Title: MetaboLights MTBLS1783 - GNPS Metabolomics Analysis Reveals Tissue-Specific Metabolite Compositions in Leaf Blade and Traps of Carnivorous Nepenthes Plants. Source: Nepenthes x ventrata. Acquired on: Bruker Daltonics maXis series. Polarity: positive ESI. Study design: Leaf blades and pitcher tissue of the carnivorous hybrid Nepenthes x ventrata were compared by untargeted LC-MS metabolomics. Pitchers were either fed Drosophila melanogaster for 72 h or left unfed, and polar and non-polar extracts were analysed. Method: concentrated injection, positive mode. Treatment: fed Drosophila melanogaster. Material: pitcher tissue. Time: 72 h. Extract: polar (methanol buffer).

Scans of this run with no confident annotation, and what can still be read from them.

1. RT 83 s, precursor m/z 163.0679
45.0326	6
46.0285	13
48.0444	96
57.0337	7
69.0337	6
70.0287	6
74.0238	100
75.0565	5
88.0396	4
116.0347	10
Not annotated.

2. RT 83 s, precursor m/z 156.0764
55.0174	24	C3H3O+
73.0739	8
81.0435	10	C4H5N2+ loss of C2H5NO2
81.9622	7
82.0520	12
83.0608	28	C4H7N2+ loss of C2H3NO2
100.0269	8
100.0757	9	C5H10NO+ loss of CN2O
110.0713	100	C5H8N3+ loss of CH2O2
111.0735	11
[M+H]+ of C6H9N3O2; a weak lead is histidine, NC(Cc1c[nH]cn1)C(=O)O or something close to it. Likely class: Carboxylic acids and derivatives.
Candidates for C6H9N3O2 [M+H]+, with the chance of each: 0.39 histidine, NC(Cc1c[nH]cn1)C(=O)O | 0.06 Cc1ncc(N)n1CC(=O)O (in silico) | 0.05 3-Imidazolyl-alanine, NC(Cc1ncc[nH]1)C(=O)O | 0.50 not listed

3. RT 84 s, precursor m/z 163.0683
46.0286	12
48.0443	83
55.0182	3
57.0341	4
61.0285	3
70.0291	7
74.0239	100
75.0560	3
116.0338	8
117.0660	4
No annotation.

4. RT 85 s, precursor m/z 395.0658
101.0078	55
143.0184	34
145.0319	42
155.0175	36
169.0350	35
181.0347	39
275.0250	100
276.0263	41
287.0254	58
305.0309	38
Ranked ion formulas (unconfirmed): C18H14F3N2O3S+, score 0.10.

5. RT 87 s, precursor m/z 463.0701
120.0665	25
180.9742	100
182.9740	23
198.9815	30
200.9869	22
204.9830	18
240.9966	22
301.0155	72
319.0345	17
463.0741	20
Unknown.

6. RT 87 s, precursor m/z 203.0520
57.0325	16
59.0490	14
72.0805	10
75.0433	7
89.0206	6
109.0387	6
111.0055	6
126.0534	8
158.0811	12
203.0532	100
Best ion formula, uncertain: C6H12NaO6+.

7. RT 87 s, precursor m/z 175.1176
55.0179	10	C3H3O+
60.0570	21
70.0647	100	C4H8N+
86.0231	15	C3H4NO2+ loss of C3H11N3
100.0393	12	C4H6NO2+ loss of C2H9N3
112.0771	11
114.0557	9
116.0695	33	C5H10NO2+ loss of CH5N3
130.0973	23	C5H12N3O+ loss of CH3NO
139.0033	10
[M+H]+ of C6H14N4O2; best candidate, uncertain: Arginine, NC(N)=NCCCC(N)C(=O)O. Likely class: Carboxylic acids and derivatives.
Candidates for C6H14N4O2 [M+H]+, with the chance of each: 0.58 Arginine, NC(N)=NCCCC(N)C(=O)O | 0.42 not listed

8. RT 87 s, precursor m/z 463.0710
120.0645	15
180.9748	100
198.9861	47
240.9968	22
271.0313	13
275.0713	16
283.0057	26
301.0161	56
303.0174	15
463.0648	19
By mass alone: 120.0645 C4H10NO3+.

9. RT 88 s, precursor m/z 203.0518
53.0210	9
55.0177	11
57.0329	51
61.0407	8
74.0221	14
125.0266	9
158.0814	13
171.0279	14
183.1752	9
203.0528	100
By mass alone: 57.0329 C3H5O+.

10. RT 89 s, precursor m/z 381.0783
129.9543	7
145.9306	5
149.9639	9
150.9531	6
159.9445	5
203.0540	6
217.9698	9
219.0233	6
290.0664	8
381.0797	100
Best ion formula, uncertain: C15H18NaO10+. A better scan would help confirm this.

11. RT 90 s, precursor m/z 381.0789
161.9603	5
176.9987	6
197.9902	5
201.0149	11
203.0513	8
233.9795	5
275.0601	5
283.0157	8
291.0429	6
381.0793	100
Best ion formula, uncertain: C15H18NaO10+. A better scan would help confirm this.

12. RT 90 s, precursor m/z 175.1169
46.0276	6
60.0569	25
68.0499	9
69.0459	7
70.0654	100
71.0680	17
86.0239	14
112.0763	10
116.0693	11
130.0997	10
By mass alone: 116.0693 C5H10NO2+.

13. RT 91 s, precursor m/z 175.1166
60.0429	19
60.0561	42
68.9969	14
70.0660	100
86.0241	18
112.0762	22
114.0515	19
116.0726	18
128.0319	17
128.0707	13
Not annotated.

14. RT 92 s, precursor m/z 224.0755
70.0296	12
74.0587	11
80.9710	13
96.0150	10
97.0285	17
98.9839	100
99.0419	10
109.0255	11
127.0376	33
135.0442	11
Ion formula C7H14NO7+; adduct and structure open. Another ion of the same compound would help confirm this. Some main peaks are unassigned, so the spectrum may be mixed.

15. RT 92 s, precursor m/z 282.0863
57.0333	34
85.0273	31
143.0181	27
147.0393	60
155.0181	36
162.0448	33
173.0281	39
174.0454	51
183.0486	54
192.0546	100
By mass alone: 85.0273 C4H5O2+, 57.0333 C3H5O+.

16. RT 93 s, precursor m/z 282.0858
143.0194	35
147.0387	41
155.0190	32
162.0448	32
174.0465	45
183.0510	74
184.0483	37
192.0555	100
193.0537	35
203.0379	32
No annotation.

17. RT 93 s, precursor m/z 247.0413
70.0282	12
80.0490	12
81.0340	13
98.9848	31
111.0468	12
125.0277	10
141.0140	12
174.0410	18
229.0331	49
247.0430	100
Ion formula C7H12NaO8+; adduct and structure open. Another ion of the same compound would help confirm this.

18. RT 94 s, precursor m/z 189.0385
45.0264	17
45.0333	16	C2H5O+
55.0181	47	C3H3O+
57.0338	100	C3H5O+
71.0134	27	C3H3O2+
73.0278	18	C3H5O2+
87.0443	16	C4H7O2+
101.0229	57	C4H5O3+ loss of C3H4O3
115.0379	20	C5H7O3+ loss of C2H2O3
157.0145	59
Ion C7H9O6+, likely [M+H]+ of C7H8O6; structure open.
Candidates for C7H8O6 [M+H]+, with the chance of each: 0.05 5-(1-hydroxy-2-methoxyethyl)oxolane-2,3,4-trione, COCC(O)C1OC(=O)C(=O)C1=O | 0.04 COC1=C(O)C(=O)OC1C(=O)CO (in silico) | 0.04 COC(=O)C1OC(=O)C(O)=C1OC (in silico) | 0.87 not listed

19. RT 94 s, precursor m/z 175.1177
60.0544	13
70.0653	100	C4H8N+
100.0379	21
100.0770	12
112.0745	13
114.0551	23	C5H8NO2+ loss of CH7N3
116.0700	25	C5H10NO2+ loss of CH5N3
117.0730	18
129.0173	24
158.0855	12
[M+H]+ of C6H14N4O2; best candidate, uncertain: Arginine, NC(N)=NCCCC(N)C(=O)O. A better scan would help confirm this.
Candidates for C6H14N4O2 [M+H]+, with the chance of each: 0.51 Arginine, NC(N)=NCCCC(N)C(=O)O | 0.49 not listed

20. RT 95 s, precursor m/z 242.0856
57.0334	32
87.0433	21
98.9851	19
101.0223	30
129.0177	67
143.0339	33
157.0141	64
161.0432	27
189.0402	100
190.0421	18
Best ion formula, uncertain: C7H16NO8+. A better scan would help confirm this.

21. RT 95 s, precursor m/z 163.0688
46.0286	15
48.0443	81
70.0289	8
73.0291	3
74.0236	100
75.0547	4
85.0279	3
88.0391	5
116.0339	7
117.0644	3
No annotation.

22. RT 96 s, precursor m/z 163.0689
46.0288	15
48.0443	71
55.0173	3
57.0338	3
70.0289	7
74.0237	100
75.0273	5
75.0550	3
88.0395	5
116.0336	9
By mass alone: 116.0336 C4H6NO3+.

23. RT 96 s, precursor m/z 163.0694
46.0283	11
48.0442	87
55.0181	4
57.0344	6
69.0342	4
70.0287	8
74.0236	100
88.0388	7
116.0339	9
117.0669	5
By mass alone: 116.0339 C4H6NO3+, 88.0388 C3H6NO2+, 74.0236 C2H4NO2+, 70.0287 C3H4NO+.

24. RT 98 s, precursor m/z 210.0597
61.0286	18	C2H5O2+
68.9974	30	C3HO2+
111.0073	15	C5H3O3+ loss of CH9NO4
129.0182	100	C5H5O4+ loss of CH7NO3
134.0453	11
139.0032	58
149.9924	15
157.0502	10
165.0672	9
203.0829	12
[M+NH4]+ of C6H8O7; best candidate, uncertain: Citric acid, O=C(O)CC(O)(CC(=O)O)C(=O)O. A better scan would help confirm this.
Candidates for C6H8O7 [M+NH4]+, with the chance of each: 0.54 Citric acid, O=C(O)CC(O)(CC(=O)O)C(=O)O | 0.46 not listed

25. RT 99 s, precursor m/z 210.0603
68.9966	10	C3HO2+
77.9420	9
85.0274	10	C4H5O2+
105.0417	10
110.8822	12
111.0050	8
129.0183	100	C5H5O4+ loss of CH7NO3
147.0301	10
157.0120	28	C6H5O5+ loss of 2 H2O + NH3
188.9659	9
[M+NH4]+ of C6H8O7; best candidate, uncertain: Citric acid, O=C(O)CC(O)(CC(=O)O)C(=O)O. A better scan would help confirm this.
Candidates for C6H8O7 [M+NH4]+, with the chance of each: 0.54 Citric acid, O=C(O)CC(O)(CC(=O)O)C(=O)O | 0.46 not listed

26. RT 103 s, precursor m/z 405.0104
63.0711	10
97.0281	100	C5H5O2+
101.0052	11
109.0273	14	C6H5O2+
113.0365	25	C2H10O3P+
133.0495	13	C5H9O4+
145.0012	12
185.0390	14
208.9075	12
258.9366	10
[M+H]+ of C9H14N2O12P2; a weak lead is Uridine 5'-diphosphate, O=c1ccn(C2OC(COP(=O)(O)OP(=O)(O)O)C(O)C2O)c(=O)[nH]1 or something close to it. Likely class: Pyrimidine nucleotides.
Candidates for C9H14N2O12P2 [M+H]+, with the chance of each: 0.39 Uridine 5'-diphosphate, O=c1ccn(C2OC(COP(=O)(O)OP(=O)(O)O)C(O)C2O)c(=O)[nH]1 | 0.04 O=c1ccn(C2OC(CO)C(OP(=O)(O)OP(=O)(O)O)C2O)c(=O)[nH]1 | 0.57 not listed

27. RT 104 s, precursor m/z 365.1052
45.0332	4	C2H5O+
92.9836	5
118.0864	5
179.9669	4
185.0141	4
185.0409	30	C6H10NaO5+
190.9855	5
203.0511	34	C6H12NaO6+
237.0311	5
365.1058	100	precursor
Ion C12H22NaO11+, likely [M+Na]+ of C12H22O11; structure open.

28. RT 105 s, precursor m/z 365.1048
126.9534	4
127.0018	4	C5H3O4+
134.0249	5
182.9580	5
185.0436	27	C8H9O5+
203.0520	46	C6H12NaO6+
233.0994	5	C8H18NaO6+
234.0685	5
243.9928	7
365.1054	100	precursor
Ion C12H22NaO11+, likely [M+Na]+ of C12H22O11; structure open.

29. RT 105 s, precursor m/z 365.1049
125.0516	4
169.9022	5
185.0415	40	C6H10NaO5+
203.0534	52	C8H11O6+
216.0092	4
243.0125	5
243.9224	6
267.9826	4
279.3282	4
365.1049	100	precursor
Ion C12H22NaO11+, likely [M+Na]+ of C12H22O11; structure open.

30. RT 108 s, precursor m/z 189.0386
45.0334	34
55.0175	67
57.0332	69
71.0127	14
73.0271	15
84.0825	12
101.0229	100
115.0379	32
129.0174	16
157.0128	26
Losses from the precursor: CH4O to 157.0128, C2H4O2 to 129.0174, C2H2O3 to 115.0379. By mass alone: 115.0379 C5H7O3+, 101.0229 C4H5O3+, 71.0127 C3H3O2+, 57.0332 C3H5O+, 55.0175 C3H3O+, 45.0334 C2H5O+.

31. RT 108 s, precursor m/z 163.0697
46.0287	13	CH4NO+
48.0443	89	CH6NO+
55.0175	6	C3H3O+
55.0540	7	C4H7+
74.0235	100	C2H4NO2+ loss of C3H7NO2
84.0464	6
85.0278	8	C4H5O2+ loss of CH6N2O2
98.0599	7
116.0350	16
117.0535	6
Best ion formula, uncertain: C5H11N2O4+. A better scan would help confirm this.
Candidates for C5H10N2O4 [M+H]+, with the chance of each: 0.05 CN(O)C(=O)CC(N)C(=O)O (in silico) | 0.05 2-amino-4-(methoxyamino)-4-oxobutanoic acid, CONC(=O)CC(N)C(=O)O | 0.90 not listed

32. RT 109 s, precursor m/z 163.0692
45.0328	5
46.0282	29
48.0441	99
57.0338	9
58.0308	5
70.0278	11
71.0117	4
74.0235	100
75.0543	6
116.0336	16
By mass alone: 116.0336 C4H6NO3+, 75.0543 C2H7N2O+, 70.0278 C3H4NO+.

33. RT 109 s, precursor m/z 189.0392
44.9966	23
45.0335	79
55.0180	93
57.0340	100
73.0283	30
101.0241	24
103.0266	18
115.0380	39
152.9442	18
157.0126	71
Losses from the precursor: CH4O to 157.0126, C2H2O3 to 115.0380. By mass alone: 115.0380 C5H7O3+, 73.0283 C3H5O2+, 57.0340 C3H5O+, 55.0180 C3H3O+, 45.0335 C2H5O+.

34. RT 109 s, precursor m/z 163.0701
46.0279	17	CH4NO+
48.0441	67	CH6NO+
56.0487	5	C3H6N+
69.0343	4
74.0237	100	C2H4NO2+ loss of C3H7NO2
75.0282	4
75.0536	6
83.0486	6
88.0400	7
98.0609	6
Best ion formula, uncertain: C5H11N2O4+. A better scan would help confirm this.
Candidates for C5H10N2O4 [M+H]+, with the chance of each: 0.06 CN(O)C(=O)CC(N)C(=O)O (in silico) | 0.05 2-amino-4-(methoxyamino)-4-oxobutanoic acid, CONC(=O)CC(N)C(=O)O | 0.89 not listed
